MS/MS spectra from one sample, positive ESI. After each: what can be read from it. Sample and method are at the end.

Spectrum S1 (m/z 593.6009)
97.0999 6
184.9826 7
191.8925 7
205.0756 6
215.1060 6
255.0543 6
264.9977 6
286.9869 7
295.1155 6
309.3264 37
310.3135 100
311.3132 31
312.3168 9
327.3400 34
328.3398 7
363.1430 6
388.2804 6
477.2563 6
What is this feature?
Best ion formula, uncertain: C38H77N2O2+. Estimated probability 0.58. tR 13.2 min.
Assigned peaks: 327.3400: C20H43N2O+; 310.3135: C20H40NO+; 309.3264: C20H41N2+; 97.0999: C7H13+
Ranked candidates for C38H76N2O2 [M+H]+: CCCCCCCCCCCCCCCCCC(=O)NCCNC(=O)CCCCCCCCCCCCCCCCC: 48%; something else: 52%

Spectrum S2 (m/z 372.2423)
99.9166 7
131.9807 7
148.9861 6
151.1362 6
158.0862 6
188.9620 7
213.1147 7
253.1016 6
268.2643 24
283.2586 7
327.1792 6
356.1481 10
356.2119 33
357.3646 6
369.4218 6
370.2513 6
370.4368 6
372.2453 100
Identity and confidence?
Best ion formula, uncertain: C25H30N3+. A better scan would help confirm this. tR 13.8 min.

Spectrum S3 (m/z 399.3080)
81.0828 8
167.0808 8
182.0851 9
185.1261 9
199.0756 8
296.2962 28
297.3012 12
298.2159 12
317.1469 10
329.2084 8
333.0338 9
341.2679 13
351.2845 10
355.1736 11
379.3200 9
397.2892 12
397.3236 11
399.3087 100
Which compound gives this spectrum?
Best ion formula, uncertain: C23H43O5+. This spectrum alone may not be enough to confirm it. tR 13.9 min.

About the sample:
Acquired on: maXis
Study design: Untargeted LC-MS metabolomics of human breast milk samples to detect maternal drugs and dietary compounds in milk. The runs are milk samples from mothers plus blanks; there is no experimental group design.
Method: RPLC positive mode, maXis impact HD
Run type: blank
Title: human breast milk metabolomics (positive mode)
Tags: breast milk, prenatal, drugs
Accession: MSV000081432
